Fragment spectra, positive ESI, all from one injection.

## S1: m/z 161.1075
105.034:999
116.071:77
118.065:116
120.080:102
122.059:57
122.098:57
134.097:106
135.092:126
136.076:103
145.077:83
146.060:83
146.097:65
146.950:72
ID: Ion formula probably C10H13N2+. Much of the strong signal is not assigned to this ion. Elutes at 109 s.

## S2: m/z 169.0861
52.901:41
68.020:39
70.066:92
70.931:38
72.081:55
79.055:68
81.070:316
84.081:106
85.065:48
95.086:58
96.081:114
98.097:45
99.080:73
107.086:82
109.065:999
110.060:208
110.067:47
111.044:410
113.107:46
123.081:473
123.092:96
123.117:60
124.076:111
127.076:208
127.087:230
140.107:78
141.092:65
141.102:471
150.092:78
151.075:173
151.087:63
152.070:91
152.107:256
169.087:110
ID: Neutral losses: H2O to 151.075, C2H2O to 127.076, CH2O2 to 123.081, C2H4O2 to 109.065. Low-mass fragments fit 127.087 C6H11N2O+, 127.076 C7H11O2+, 124.076 C7H10NO+, 123.092 C7H11N2+, 123.081 C8H11O+, 111.044 C6H7O2+, 110.060 C6H8NO+, 109.065 C7H9O+, 107.086 C8H11+, 99.080 C6H11O+, 96.081 C6H10N+, 81.070 C6H9+, 79.055 C6H7+. Elutes at 108 s.

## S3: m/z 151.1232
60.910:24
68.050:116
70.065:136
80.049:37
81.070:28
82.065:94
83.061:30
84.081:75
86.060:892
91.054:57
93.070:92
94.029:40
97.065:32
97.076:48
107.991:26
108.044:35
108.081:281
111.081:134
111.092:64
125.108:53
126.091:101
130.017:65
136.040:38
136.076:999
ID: Ion formula probably C9H15N2+. Much of the strong signal is not assigned to this ion. Elutes at 109 s.

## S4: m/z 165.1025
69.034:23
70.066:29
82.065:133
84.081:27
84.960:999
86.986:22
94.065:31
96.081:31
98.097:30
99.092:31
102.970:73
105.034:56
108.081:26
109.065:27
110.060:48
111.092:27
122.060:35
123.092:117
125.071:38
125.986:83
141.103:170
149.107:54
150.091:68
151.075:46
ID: Ion formula probably C9H13N2O+. Another ion of the same compound would help confirm this. Much of the strong signal is not assigned to this ion. Elutes at 107 s.

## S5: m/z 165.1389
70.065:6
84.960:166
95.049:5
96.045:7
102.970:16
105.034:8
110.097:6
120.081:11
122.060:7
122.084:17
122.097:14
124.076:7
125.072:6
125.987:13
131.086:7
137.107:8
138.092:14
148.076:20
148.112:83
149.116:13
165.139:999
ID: Composition C10H17N2+; not identified further. Elutes at 102 s.

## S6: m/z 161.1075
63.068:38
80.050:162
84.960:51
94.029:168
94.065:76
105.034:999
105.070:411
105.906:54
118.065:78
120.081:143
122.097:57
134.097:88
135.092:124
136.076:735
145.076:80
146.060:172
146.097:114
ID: Ion formula probably C10H13N2+. Much of the strong signal is not assigned to this ion. Elutes at 104 s.

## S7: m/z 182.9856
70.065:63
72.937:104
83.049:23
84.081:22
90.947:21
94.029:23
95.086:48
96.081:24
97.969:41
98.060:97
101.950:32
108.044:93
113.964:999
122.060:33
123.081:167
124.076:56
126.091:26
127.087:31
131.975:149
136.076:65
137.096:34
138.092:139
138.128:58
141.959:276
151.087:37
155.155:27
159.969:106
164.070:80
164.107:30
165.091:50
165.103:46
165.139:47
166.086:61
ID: Likely iron adduct ion: FeC5H7N2O2+. Elutes at 107 s.

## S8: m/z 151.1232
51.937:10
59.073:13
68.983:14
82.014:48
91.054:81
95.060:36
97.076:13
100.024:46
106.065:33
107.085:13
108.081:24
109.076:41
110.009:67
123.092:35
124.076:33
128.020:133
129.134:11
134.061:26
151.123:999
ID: Ion formula probably C9H15N2+. This scan alone may not settle the call. Elutes at 109 s.

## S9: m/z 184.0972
57.070:90 "C4H9+ loss of C5H5NO3"
69.034:62 "C4H5O+ loss of C5H9NO2"
69.070:81 "C5H9+ loss of C4H5NO3"
70.066:276 "C4H8N+ loss of C5H6O3"
72.081:117 "C4H10N+ loss of C5H4O3"
74.060:70 "C3H8NO+ loss of C6H6O2"
74.097:103
81.070:171 "C6H9+ loss of C3H5NO3"
83.049:78 "C5H7O+ loss of C4H7NO2"
84.044:150 "C4H6NO+ loss of C5H8O2"
84.081:168 "C5H10N+ loss of C4H4O3"
85.065:63 "C5H9O+ loss of C4H5NO2"
86.060:121 "C4H8NO+ loss of C5H6O2"
86.097:80 "C5H12N+ loss of C4H2O3"
87.092:60
98.060:102 "C5H8NO+ loss of C4H6O2"
98.096:87 "C6H12N+ loss of C3H2O3"
109.065:999 "C7H9O+ loss of C2H5NO2"
110.060:55 "C6H8NO+ loss of C3H6O2"
111.044:159 "C6H7O2+ loss of C3H7NO"
112.075:146 "C6H10NO+ loss of C3H4O2"
118.967:67
123.080:305 "C8H11O+ loss of CH3NO2"
126.055:405 "C6H8NO2+ loss of C3H6O"
126.091:182 "C7H12NO+ loss of C2H2O2"
137.060:63 "C8H9O2+ loss of CH5NO"
140.108:298 "C8H14NO+ loss of CO2"
143.118:112
154.086:124 "C8H12NO2+ loss of CH2O"
159.091:65
163.940:103
168.102:561
168.138:104
169.085:177
170.153:80
170.897:59
ID: Ion C9H14NO3+, likely [M+H]+ of C9H13NO3; structure open. Elutes at 104 s.

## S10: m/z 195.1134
70.065:778 "C4H8N+ loss of C6H7NO2"
72.081:251 "C4H10N+ loss of C6H5NO2"
80.050:596 "C5H6N+ loss of C5H9NO2"
81.034:204 "C5H5O+ loss of C5H10N2O"
83.049:318 "C5H7O+ loss of C5H8N2O"
84.045:149 "C4H6NO+ loss of C6H9NO"
84.081:260 "C5H10N+ loss of C5H5NO2"
86.097:118 "C5H12N+ loss of C5H3NO2"
98.060:654 "C5H8NO+ loss of C5H7NO"
99.044:125 "C5H7O2+ loss of C5H8N2"
99.092:211 "C5H11N2+ loss of C5H4O2"
100.076:152 "C5H10NO+ loss of C5H5NO"
112.076:218 "C6H10NO+ loss of C4H5NO"
115.087:999 "C5H11N2O+ loss of C5H4O"
124.076:366 "C7H10NO+ loss of C3H5NO"
126.055:212 "C6H8NO2+ loss of C4H7N"
127.087:134 "C6H11N2O+ loss of C4H4O"
137.071:125 "C7H9N2O+ loss of C3H6O"
137.096:110 "C9H13O+ loss of CH2N2O"
138.055:279 "C7H8NO2+ loss of C3H7N"
138.092:450 "C8H12NO+ loss of C2H3NO"
151.087:843 "C8H11N2O+ loss of C2H4O"
152.071:250 "C8H10NO2+ loss of C2H5N"
152.108:543 "C9H14NO+ loss of HNCO"
152.118:126
154.124:111
155.082:440 "C7H11N2O2+ loss of C3H4"
155.118:238
164.118:166
166.087:268 "C9H12NO2+ loss of CH3N"
169.134:452
179.081:558 "C9H11N2O2+ loss of CH4"
179.118:446
179.153:131
180.102:680
180.139:267
ID: Ion formula probably C10H15N2O2+. Elutes at 106 s.

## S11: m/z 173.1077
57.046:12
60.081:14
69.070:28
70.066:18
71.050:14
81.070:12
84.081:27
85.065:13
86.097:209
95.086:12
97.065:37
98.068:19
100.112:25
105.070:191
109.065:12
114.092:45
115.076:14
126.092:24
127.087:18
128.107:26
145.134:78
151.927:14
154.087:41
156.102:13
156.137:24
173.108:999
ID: Ion formula probably C11H13N2+. Elutes at 105 s.

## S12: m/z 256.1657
68.050:44 "C4H6N+ loss of C8H16N2O3"
70.065:697 "C4H8N+ loss of C8H14N2O3"
72.081:68 "C4H10N+ loss of C8H12N2O3"
84.081:56 "C5H10N+ loss of C7H12N2O3"
86.060:912 "C4H8NO+ loss of C8H14N2O2"
86.097:194 "C5H12N+ loss of C7H10N2O3"
89.060:86
98.060:50 "C5H8NO+ loss of C7H14N2O2"
100.076:67 "C5H10NO+ loss of C7H12N2O2"
104.987:36
115.087:999 "C5H11N2O+ loss of C7H11NO2"
122.069:44
129.103:82 "C6H13N2O+ loss of C6H9NO2"
140.107:45 "C8H14NO+ loss of C4H8N2O2"
142.086:81 "C7H12NO2+ loss of C5H10N2O"
143.082:344 "C6H11N2O2+ loss of C6H11NO"
143.118:207 "C7H15N2O+ loss of C5H7NO2"
149.060:242 "C9H9O2+ loss of C3H13N3O"
151.050:42
171.076:201 "C7H11N2O3+ loss of C5H11N"
171.151:44
177.820:42
193.099:66 "C10H13N2O2+ loss of C2H9NO"
211.108:42 "C10H15N2O3+ loss of C2H7N"
211.144:98 "C11H19N2O2+ loss of CH3NO"
222.013:37
239.118:45
248.145:43
ID: Ion formula probably C12H22N3O3+. Class: Carboxylic acids and derivatives. Elutes at 108 s.

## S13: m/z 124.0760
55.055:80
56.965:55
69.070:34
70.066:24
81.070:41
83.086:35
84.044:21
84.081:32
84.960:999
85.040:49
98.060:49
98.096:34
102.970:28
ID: Ion formula probably C7H10NO+. This scan alone may not settle the call. Much of the strong signal is not assigned to this ion. Elutes at 107 s.

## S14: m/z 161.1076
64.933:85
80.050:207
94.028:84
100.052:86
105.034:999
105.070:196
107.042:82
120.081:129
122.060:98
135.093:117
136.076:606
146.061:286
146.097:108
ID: Ion formula probably C10H13N2+. Much of the strong signal is not assigned to this ion. Elutes at 103 s.

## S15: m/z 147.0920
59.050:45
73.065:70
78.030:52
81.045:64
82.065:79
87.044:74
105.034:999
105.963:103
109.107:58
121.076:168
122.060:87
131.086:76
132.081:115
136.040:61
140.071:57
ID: Composition C9H11N2+; not identified further. This scan alone may not settle the call. Much of the strong signal is not assigned to this ion. Elutes at 109 s.

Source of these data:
Species: Homo sapiens
Acquired on: Q Exactive
Preparation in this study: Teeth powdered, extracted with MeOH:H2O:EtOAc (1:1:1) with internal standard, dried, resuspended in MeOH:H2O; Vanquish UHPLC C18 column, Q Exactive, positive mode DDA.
Treatment: hydrogen peroxide bleaching
Material: tooth crown (enamel and dentin)
Method: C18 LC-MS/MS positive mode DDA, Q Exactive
Project: phase 3 300 human teeth samples
